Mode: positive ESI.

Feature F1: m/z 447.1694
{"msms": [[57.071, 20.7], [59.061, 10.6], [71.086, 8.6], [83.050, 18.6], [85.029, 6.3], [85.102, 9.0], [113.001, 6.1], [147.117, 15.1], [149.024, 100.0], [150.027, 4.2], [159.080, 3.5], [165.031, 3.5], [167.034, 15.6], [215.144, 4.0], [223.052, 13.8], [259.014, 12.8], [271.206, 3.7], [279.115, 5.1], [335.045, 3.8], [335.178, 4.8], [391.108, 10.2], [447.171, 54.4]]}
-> Mass differences fit C4H8 to 391.108. By mass alone: 85.102 C6H13+, 85.029 C4H5O2+, 71.086 C5H11+, 59.061 C2H7N2+, 57.071 C4H9+. No formula scored well. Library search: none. Eluted at 194 s.

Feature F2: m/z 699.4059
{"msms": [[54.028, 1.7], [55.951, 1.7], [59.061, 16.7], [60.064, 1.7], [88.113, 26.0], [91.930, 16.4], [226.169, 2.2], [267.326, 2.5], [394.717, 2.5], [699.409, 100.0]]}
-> By mass alone: 88.113 C5H14N+, 59.061 C2H7N2+. No formula scored well. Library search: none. Eluted at 191 s.

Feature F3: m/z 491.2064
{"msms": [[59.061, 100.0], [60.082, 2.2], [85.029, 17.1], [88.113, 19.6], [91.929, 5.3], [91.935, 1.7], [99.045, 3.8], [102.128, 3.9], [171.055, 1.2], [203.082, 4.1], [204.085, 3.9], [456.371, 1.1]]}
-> By mass alone: 88.113 C5H14N+, 85.029 C4H5O2+, 59.061 C2H7N2+. No formula scored well. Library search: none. Eluted at 191 s.

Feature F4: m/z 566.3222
{"msms": [[59.061, 13.4], [60.082, 3.6], [62.925, 2.0], [67.055, 2.9], [79.055, 3.0], [86.097, 26.5, "C5H12N+"], [88.113, 3.4], [91.055, 3.5], [91.933, 2.2], [93.071, 4.5, "C7H9+"], [95.086, 3.5], [102.128, 20.8, "C6H16N+"], [104.108, 100.0, "C5H14NO+"], [105.111, 1.8], [119.086, 6.8, "C9H11+"], [146.982, 35.4, "C2H5NaO4P+"], [184.074, 7.8], [383.258, 4.1], [463.222, 1.8], [507.250, 47.1, "C25H41NaO7P+ (loss of C3H9N)"], [508.251, 9.7], [566.324, 52.1, "precursor"]]}
-> Tentatively the lipid LPC 20:4 (C28H50NO7P, [M+Na]+). Eluted at 188 s.

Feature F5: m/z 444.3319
{"msms": [[57.071, 11.3, "C4H9+"], [59.061, 100.0], [71.086, 26.3, "C5H11+"], [73.029, 3.5], [89.061, 46.5], [91.930, 12.8], [93.071, 8.9, "C7H9+"], [109.102, 3.3], [121.065, 27.5, "C8H9O+"], [133.086, 20.9], [147.080, 2.8], [157.102, 3.5], [165.092, 16.5, "C10H13O2+"], [209.117, 5.9, "C12H17O3+"], [233.190, 6.3, "C16H25O+"], [253.195, 12.1], [271.207, 15.8], [277.217, 6.7], [315.181, 36.0, "C16H27O6+ (loss of C8H19N)"], [316.183, 3.3], [427.307, 41.6, "C24H43O6+ (loss of NH3)"], [428.309, 8.7]]}
-> The ion is C24H46NO6+. Class: Benzene and substituted derivatives. Eluted at 187 s.

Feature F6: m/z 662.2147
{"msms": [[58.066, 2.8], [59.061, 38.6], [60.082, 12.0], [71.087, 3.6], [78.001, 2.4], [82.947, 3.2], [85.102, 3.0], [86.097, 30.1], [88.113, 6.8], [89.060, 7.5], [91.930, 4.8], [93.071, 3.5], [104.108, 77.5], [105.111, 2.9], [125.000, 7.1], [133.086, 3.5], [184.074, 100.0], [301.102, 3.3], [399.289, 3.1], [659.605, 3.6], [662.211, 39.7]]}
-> By mass alone: 104.108 C5H14NO+, 89.060 C4H9O2+, 88.113 C5H14N+, 86.097 C5H12N+, 60.082 C3H10N+, 59.061 C2H7N2+. No formula scored well. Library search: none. Eluted at 192 s.

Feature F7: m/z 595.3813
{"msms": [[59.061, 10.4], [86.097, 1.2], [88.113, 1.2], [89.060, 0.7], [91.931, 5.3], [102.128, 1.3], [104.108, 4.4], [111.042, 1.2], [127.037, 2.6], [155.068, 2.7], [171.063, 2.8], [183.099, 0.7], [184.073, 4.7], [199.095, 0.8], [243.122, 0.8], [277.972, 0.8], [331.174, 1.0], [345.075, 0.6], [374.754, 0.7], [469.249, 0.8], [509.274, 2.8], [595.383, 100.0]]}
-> By mass alone: 104.108 C5H14NO+, 102.128 C6H16N+, 89.060 C4H9O2+, 88.113 C5H14N+, 86.097 C5H12N+, 59.061 C2H7N2+. No formula scored well. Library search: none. Eluted at 195 s.

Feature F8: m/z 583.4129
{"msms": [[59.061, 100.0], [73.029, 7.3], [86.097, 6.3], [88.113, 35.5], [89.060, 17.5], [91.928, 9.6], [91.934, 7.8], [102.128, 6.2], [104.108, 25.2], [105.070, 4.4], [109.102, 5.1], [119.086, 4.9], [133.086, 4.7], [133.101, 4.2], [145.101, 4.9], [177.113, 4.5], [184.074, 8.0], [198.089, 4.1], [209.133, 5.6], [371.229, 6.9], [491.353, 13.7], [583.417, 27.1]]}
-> Best ion formula, uncertain: C40H55O3+. Some main peaks are unassigned, so the spectrum may be mixed. Eluted at 191 s.

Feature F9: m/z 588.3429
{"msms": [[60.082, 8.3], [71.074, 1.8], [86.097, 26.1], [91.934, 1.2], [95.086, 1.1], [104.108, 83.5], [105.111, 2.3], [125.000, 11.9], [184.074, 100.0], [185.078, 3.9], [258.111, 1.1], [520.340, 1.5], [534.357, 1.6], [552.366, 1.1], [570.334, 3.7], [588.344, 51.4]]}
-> By mass alone: 104.108 C5H14NO+, 86.097 C5H12N+, 60.082 C3H10N+. No formula scored well. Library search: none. Eluted at 193 s.

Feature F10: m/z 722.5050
{"msms": [[57.071, 11.2, "C4H9+"], [71.086, 35.2, "C5H11+"], [85.102, 21.1, "C6H13+"], [87.045, 21.0, "C4H7O2+"], [89.060, 100.0, "C4H9O2+"], [91.055, 4.5, "C7H7+"], [121.065, 17.7, "C8H9O+"], [131.071, 6.9, "C6H11O3+"], [133.086, 46.6, "C6H13O3+"], [135.081, 4.4, "C9H11O+"], [147.081, 8.9, "C10H11O+"], [149.096, 5.6, "C10H13O+"], [163.112, 3.8], [165.092, 7.5, "C10H13O2+"], [175.097, 5.2, "C8H15O4+"], [177.113, 13.7, "C8H17O4+"], [247.206, 23.2, "C17H27O+"], [291.232, 21.5, "C19H31O2+"], [335.260, 4.5, "C21H35O3+"], [705.479, 23.4, "C37H69O12+ (loss of NH3)"], [706.485, 6.9], [722.507, 47.1, "precursor"]]}
-> Tentatively CCCCCCCCCc1ccc(OCCOCCOCCOCCOCCOCCOCCOCCOCCOCCOCCO)cc1 or a related isomer (C37H68O12, [M+NH4]+). Class: Phenol ethers. Eluted at 186 s.
Ranked candidates for C37H68O12 [M+NH4]+: CCCCCCCCCc1ccc(OCCOCCOCCOCCOCCOCCOCCOCCOCCOCCOCCO)cc1: 37%; CCCCCCC(C)(C)c1ccc(OCCOCCOCCOCCOCCOCCOCCOCCOCCOCCOCCO)cc1: 11%; CCC(C)CCC(CC)c1ccc(OCCOCCOCCOCCOCCOCCOCCOCCOCCOCCOCCO)cc1: 6%; not listed: 46%

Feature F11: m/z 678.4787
{"msms": [[57.071, 12.4, "C4H9+"], [71.086, 38.4, "C5H11+"], [85.102, 22.1, "C6H13+"], [87.045, 19.6, "C4H7O2+"], [89.060, 100.0, "C4H9O2+"], [91.055, 4.3, "C7H7+"], [93.070, 4.4, "C7H9+"], [121.065, 21.2, "C8H9O+"], [131.071, 5.6, "C6H11O3+"], [133.086, 48.6, "C6H13O3+"], [135.081, 5.6, "C9H11O+"], [147.081, 10.6, "C10H11O+"], [149.096, 5.1, "C10H13O+"], [165.092, 8.0, "C10H13O2+"], [177.113, 15.5, "C8H17O4+"], [247.206, 21.7, "C17H27O+"], [291.233, 21.7, "C19H31O2+"], [335.259, 6.0, "C21H35O3+"], [535.312, 3.7], [661.454, 33.4, "C35H65O11+ (loss of NH3)"], [662.457, 8.0], [678.480, 47.1, "precursor"]]}
-> Tentatively CC(C)CCCCCCc1ccc(OCCOCCOCCOCCOCCOCCOCCOCCOCCOCCO)cc1 or a related isomer (C35H64O11, [M+NH4]+). Class: Phenol ethers. Eluted at 189 s.
Ranked candidates for C35H64O11 [M+NH4]+: CCCCCCCCCc1ccc(OCCOCCOCCOCCOCCOCCOCCOCCOCCOCCO)cc1: 29%; CCCCCCC(C)(C)c1ccc(OCCOCCOCCOCCOCCOCCOCCOCCOCCOCCO)cc1: 14%; CC(C)C(C)CC(C)(C)c1ccc(OCCOCCOCCOCCOCCOCCOCCOCCOCCOCCO)cc1: 6%; CC(C)CCCCCCc1ccc(OCCOCCOCCOCCOCCOCCOCCOCCOCCOCCO)cc1: 3%; not listed: 48%

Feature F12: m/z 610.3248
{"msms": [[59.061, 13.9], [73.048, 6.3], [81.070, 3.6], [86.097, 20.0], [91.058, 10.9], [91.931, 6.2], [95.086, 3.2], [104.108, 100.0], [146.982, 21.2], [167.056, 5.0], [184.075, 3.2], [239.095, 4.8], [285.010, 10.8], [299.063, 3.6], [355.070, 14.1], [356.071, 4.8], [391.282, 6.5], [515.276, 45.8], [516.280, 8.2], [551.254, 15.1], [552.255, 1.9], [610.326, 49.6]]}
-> Mass differences fit C3H9N to 551.254. By mass alone: 104.108 C5H14NO+, 86.097 C5H12N+, 59.061 C2H7N2+. No formula scored well. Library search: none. Eluted at 192 s.

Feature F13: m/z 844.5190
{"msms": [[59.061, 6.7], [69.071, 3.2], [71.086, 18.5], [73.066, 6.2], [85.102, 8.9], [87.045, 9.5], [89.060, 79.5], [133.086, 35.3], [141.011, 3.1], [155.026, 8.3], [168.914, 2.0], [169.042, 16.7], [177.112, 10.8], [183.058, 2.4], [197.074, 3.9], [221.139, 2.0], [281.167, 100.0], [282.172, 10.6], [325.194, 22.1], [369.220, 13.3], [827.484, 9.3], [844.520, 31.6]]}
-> By mass alone: 89.060 C4H9O2+, 87.045 C4H7O2+, 85.102 C6H13+, 71.086 C5H11+, 59.061 C2H7N2+. No formula scored well. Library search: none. Eluted at 196 s.

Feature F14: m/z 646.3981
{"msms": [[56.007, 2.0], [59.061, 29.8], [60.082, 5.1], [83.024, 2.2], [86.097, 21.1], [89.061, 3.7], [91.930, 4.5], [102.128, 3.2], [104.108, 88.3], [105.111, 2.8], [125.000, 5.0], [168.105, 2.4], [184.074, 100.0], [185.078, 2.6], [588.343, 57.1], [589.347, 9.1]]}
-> By mass alone: 104.108 C5H14NO+, 86.097 C5H12N+, 60.082 C3H10N+, 59.061 C2H7N2+. No formula scored well. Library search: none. Eluted at 190 s.

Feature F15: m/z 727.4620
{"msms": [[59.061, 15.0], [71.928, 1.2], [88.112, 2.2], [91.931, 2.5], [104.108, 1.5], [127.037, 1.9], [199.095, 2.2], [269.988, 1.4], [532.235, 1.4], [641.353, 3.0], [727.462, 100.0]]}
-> The ion is C37H68NaO12+. Another ion of the same compound would help confirm this. Eluted at 186 s.

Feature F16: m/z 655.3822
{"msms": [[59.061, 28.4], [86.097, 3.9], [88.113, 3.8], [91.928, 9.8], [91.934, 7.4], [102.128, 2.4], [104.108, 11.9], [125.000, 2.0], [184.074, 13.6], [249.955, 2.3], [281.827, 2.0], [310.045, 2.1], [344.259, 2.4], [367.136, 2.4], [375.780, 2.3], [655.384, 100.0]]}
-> By mass alone: 104.108 C5H14NO+, 102.128 C6H16N+, 88.113 C5H14N+, 86.097 C5H12N+, 59.061 C2H7N2+. No formula scored well. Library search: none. Eluted at 193 s.

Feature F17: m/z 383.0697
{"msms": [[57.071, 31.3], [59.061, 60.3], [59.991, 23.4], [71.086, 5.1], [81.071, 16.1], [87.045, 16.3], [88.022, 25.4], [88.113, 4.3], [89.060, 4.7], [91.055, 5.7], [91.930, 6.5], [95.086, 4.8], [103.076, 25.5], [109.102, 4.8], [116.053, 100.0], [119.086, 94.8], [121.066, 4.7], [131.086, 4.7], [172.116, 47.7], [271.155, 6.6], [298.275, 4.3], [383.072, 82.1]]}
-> By mass alone: 119.086 C9H11+, 91.055 C7H7+, 87.045 C4H7O2+, 81.071 C6H9+, 71.086 C5H11+, 59.061 C2H7N2+, 57.071 C4H9+. Candidate ion formulas, none certain: C19H15N2O5S+ (score 0.15, explains 86%); C11H19N4O7S2+ (score 0.12, explains 94%). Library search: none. Eluted at 194 s.

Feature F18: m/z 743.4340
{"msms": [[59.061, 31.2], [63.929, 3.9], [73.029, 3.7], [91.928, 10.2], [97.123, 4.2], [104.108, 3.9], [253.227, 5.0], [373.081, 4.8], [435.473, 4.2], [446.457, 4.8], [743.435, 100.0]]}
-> The ion is C37H68KO12+. Another ion of the same compound would help confirm this. Eluted at 188 s.

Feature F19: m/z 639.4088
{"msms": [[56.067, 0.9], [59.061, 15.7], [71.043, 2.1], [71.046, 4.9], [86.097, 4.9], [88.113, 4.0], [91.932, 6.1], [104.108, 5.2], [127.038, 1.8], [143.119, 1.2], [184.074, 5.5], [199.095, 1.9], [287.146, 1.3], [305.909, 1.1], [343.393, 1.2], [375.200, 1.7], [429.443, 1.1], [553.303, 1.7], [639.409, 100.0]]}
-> By mass alone: 104.108 C5H14NO+, 88.113 C5H14N+, 86.097 C5H12N+, 59.061 C2H7N2+. No formula scored well. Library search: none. Eluted at 191 s.

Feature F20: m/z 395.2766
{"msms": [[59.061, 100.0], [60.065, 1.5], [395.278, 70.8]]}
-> The ion is C21H40NaO5+. Another ion of the same compound would help confirm this. Some main peaks are unassigned, so the spectrum may be mixed. Eluted at 194 s.

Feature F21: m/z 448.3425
{"msms": [[57.071, 6.4, "C4H9+"], [59.061, 47.2], [60.082, 9.5, "C3H10N+"], [67.055, 6.6, "C5H7+"], [69.071, 3.1], [71.086, 8.8, "C5H11+"], [79.055, 3.3], [81.071, 6.8, "C6H9+"], [85.029, 41.4, "C4H5O2+"], [85.102, 10.0, "C6H13+"], [91.055, 3.1], [91.932, 4.2], [93.071, 6.9, "C7H9+"], [95.086, 6.5, "C7H11+"], [105.070, 3.0], [107.086, 3.0], [119.086, 3.2], [149.024, 100.0, "C8H5O3+"], [150.027, 15.3], [167.034, 13.3, "C8H7O4+"], [168.038, 3.2], [448.344, 43.0, "precursor"]]}
-> Best ion formula, uncertain: C27H46NO4+. Eluted at 191 s.

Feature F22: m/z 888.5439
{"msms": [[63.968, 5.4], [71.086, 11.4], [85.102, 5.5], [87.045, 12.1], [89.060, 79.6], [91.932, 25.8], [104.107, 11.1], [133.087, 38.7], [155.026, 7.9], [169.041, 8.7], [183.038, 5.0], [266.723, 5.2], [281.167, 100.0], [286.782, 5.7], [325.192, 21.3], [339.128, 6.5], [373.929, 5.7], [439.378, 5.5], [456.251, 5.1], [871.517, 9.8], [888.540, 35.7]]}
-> By mass alone: 104.107 C5H14NO+, 89.060 C4H9O2+, 87.045 C4H7O2+, 85.102 C6H13+, 71.086 C5H11+. No formula scored well. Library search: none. Eluted at 195 s.

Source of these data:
Organism: Homo sapiens
MS platform: Q-Exactive
Preparation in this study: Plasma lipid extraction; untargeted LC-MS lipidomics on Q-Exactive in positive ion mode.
Method: positive mode LC-MS, Q-Exactive
Material: plasma
Clinical group: normal control
Study: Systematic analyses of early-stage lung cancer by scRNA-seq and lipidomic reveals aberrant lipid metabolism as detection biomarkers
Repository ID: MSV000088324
